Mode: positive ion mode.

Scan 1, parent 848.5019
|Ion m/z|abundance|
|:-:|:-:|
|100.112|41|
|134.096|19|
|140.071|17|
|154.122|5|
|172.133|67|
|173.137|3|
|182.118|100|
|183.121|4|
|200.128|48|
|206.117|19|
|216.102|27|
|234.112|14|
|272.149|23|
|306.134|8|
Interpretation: Small ions: 134.096 C9H12N+, 100.112 C6H14N+. Eluted at 6.1 min.

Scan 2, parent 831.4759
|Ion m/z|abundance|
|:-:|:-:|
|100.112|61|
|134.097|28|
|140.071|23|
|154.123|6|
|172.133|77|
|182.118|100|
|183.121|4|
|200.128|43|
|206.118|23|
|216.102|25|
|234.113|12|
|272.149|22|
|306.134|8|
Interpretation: Small ions: 134.097 C9H12N+, 100.112 C6H14N+. Eluted at 6.1 min.

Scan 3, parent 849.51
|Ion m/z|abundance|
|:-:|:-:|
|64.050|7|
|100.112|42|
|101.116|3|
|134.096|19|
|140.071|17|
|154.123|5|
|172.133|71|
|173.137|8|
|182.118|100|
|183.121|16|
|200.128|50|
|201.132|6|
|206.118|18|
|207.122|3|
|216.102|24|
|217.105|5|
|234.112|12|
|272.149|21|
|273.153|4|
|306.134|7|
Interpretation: Small ions: 154.123 C9H16NO+, 134.096 C9H12N+, 100.112 C6H14N+. Eluted at 6.2 min.

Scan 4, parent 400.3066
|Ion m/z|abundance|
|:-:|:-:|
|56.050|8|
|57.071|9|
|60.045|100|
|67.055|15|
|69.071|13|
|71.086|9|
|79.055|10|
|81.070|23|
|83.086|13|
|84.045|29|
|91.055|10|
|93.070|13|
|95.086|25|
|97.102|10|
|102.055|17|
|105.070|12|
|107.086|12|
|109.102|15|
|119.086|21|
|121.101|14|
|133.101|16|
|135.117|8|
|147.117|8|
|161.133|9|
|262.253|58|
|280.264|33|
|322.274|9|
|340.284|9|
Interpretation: Small ions: 161.133 C12H17+, 119.086 C9H11+, 109.102 C8H13+, 107.086 C8H11+, 105.070 C8H9+, 102.055 C4H8NO2+, 97.102 C7H13+, 95.086 C7H11+, 93.070 C7H9+, 91.055 C7H7+, 84.045 C4H6NO+, 83.086 C6H11+, 81.070 C6H9+, 79.055 C6H7+, 71.086 C5H11+, 69.071 C5H9+, 67.055 C5H7+, 60.045 C2H6NO+, 57.071 C4H9+, 56.050 C3H6N+. Often a marker: 84.045 (glutamate or glutamine fragment); isomers are possible. Eluted at 6.2 min.

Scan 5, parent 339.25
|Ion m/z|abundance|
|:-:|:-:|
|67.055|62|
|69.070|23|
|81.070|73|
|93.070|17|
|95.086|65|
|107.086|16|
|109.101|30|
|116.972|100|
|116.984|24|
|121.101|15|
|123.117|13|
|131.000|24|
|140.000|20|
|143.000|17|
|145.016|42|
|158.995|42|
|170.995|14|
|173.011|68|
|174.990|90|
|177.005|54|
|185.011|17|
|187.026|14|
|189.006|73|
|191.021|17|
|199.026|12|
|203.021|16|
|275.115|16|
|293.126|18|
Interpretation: Small ions: 109.101 C8H13+, 107.086 C8H11+, 95.086 C7H11+, 93.070 C7H9+, 81.070 C6H9+, 69.070 C5H9+, 67.055 C5H7+. Eluted at 6.2 min.

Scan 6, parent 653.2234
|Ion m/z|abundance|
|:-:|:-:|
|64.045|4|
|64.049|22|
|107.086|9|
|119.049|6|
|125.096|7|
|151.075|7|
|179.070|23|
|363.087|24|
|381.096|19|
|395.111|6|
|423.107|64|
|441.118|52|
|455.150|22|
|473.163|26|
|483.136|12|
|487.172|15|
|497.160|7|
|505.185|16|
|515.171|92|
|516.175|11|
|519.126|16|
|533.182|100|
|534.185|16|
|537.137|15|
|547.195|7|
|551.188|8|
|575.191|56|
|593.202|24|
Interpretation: Small ions: 107.086 C8H11+. Eluted at 6.4 min.

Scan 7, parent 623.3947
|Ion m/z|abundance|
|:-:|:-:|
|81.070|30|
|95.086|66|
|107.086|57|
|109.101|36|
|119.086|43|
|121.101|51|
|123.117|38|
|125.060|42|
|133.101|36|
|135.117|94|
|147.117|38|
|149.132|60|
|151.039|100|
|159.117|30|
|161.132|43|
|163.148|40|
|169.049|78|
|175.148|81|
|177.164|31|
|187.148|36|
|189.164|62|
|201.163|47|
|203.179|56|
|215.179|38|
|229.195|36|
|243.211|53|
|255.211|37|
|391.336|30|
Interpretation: Small ions: 163.148 C12H19+, 161.132 C12H17+, 159.117 C12H15+, 149.132 C11H17+, 119.086 C9H11+, 109.101 C8H13+, 107.086 C8H11+, 95.086 C7H11+, 81.070 C6H9+. Eluted at 6.4 min.

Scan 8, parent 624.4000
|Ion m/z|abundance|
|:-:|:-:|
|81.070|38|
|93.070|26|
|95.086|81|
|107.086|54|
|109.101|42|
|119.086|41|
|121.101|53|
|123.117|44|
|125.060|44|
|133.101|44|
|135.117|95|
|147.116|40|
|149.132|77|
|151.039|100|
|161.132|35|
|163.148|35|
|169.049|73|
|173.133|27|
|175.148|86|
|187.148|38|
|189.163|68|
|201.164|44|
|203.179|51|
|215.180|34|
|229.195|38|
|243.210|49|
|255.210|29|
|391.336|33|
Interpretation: Tentative composition C38H55O7+. What was isolated is the M+1 isotope of that ion. (p = 0.67). Eluted at 6.4 min.

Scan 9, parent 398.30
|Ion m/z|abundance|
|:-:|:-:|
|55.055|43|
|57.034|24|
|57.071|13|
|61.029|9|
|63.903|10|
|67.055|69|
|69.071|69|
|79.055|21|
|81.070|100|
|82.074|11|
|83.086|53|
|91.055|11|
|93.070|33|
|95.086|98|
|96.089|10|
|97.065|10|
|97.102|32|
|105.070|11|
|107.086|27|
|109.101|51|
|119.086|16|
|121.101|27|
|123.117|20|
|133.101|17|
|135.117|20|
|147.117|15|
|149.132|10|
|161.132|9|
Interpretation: Tentative composition C23H41O5+. What was isolated is the M+1 isotope of that ion. (p = 0.61). Eluted at 6.4 min.

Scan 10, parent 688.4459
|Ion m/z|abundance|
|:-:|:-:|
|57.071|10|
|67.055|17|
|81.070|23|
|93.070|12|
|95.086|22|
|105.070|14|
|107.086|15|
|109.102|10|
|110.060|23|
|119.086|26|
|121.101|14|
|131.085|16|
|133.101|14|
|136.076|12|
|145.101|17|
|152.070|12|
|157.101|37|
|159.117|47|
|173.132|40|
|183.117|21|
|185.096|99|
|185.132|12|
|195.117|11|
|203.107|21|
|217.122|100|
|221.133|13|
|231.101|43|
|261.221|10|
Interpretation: Small ions: 173.132 C13H17+, 159.117 C12H15+, 157.101 C12H13+, 145.101 C11H13+, 131.085 C10H11+, 119.086 C9H11+, 109.102 C8H13+, 107.086 C8H11+, 105.070 C8H9+, 95.086 C7H11+, 93.070 C7H9+, 81.070 C6H9+, 67.055 C5H7+, 57.071 C4H9+. Eluted at 6.5 min.

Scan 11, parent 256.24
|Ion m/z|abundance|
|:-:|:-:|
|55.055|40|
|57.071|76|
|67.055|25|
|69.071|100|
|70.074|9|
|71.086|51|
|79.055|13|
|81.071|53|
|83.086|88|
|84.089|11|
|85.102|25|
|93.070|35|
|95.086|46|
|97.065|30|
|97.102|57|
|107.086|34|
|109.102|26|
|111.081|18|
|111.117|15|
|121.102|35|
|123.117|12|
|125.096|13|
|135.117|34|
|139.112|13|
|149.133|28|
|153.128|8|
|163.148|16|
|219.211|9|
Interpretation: Small ions: 139.112 C9H15O+, 125.096 C8H13O+, 111.117 C8H15+, 111.081 C7H11O+, 109.102 C8H13+, 97.102 C7H13+, 97.065 C6H9O+, 95.086 C7H11+, 85.102 C6H13+, 83.086 C6H11+, 81.071 C6H9+, 71.086 C5H11+, 69.071 C5H9+, 67.055 C5H7+, 57.071 C4H9+, 55.055 C4H7+. Eluted at 6.6 min.

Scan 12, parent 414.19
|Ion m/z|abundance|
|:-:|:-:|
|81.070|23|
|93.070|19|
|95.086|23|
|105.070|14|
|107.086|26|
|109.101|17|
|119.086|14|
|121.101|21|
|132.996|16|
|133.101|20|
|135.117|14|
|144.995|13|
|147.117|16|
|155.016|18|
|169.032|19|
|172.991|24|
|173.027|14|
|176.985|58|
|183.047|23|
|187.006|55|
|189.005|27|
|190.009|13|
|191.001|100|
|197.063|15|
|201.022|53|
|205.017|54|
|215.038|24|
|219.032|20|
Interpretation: Small ions: 119.086 C9H11+, 109.101 C8H13+, 107.086 C8H11+, 105.070 C8H9+, 95.086 C7H11+, 93.070 C7H9+, 81.070 C6H9+. Eluted at 6.6 min.

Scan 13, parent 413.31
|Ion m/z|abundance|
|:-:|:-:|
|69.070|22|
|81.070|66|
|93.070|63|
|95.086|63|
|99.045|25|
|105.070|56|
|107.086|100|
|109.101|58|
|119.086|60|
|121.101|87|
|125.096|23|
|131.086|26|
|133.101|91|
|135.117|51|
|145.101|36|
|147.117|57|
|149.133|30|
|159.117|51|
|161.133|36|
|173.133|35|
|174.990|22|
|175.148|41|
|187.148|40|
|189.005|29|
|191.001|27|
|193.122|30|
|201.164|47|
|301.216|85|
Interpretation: Small ions: 173.133 C13H17+, 161.133 C12H17+, 159.117 C12H15+, 149.133 C11H17+, 145.101 C11H13+, 131.086 C10H11+, 125.096 C8H13O+, 119.086 C9H11+, 109.101 C8H13+, 107.086 C8H11+, 105.070 C8H9+, 99.045 C5H7O2+, 95.086 C7H11+, 93.070 C7H9+, 81.070 C6H9+, 69.070 C5H9+. Eluted at 6.6 min.

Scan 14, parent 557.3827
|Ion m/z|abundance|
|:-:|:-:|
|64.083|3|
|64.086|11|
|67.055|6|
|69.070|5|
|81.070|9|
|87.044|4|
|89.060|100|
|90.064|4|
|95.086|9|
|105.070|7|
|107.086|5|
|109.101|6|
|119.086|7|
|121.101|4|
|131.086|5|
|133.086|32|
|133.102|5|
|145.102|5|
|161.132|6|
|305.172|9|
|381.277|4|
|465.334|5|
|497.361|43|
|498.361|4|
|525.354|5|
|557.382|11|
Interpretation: Small ions: 161.132 C12H17+, 119.086 C9H11+, 109.101 C8H13+, 105.070 C8H9+, 95.086 C7H11+, 89.060 C4H9O2+, 81.070 C6H9+, 69.070 C5H9+, 67.055 C5H7+. Often a marker: 89.060 (polyethylene glycol unit); isomers are possible. Eluted at 6.6 min.

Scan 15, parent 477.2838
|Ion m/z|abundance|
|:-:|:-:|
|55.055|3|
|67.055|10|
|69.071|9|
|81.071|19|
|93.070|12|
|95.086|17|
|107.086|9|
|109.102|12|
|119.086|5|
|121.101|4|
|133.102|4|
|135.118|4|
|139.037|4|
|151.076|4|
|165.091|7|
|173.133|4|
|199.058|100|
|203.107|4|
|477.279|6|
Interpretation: Small ions: 109.102 C8H13+, 107.086 C8H11+, 95.086 C7H11+, 93.070 C7H9+, 81.071 C6H9+, 69.071 C5H9+, 67.055 C5H7+. Eluted at 6.6 min.

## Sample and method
Organism or sample type: Euphorbiaceae
MS platform: Q-Exactive Plus
Preparation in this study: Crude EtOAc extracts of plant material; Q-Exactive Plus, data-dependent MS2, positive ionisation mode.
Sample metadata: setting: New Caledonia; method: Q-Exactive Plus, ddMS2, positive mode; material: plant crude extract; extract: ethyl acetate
Title: New Caledonian Euphorbiaceae part1
Tags: euphorbiaceae, new-caledonia
MassIVE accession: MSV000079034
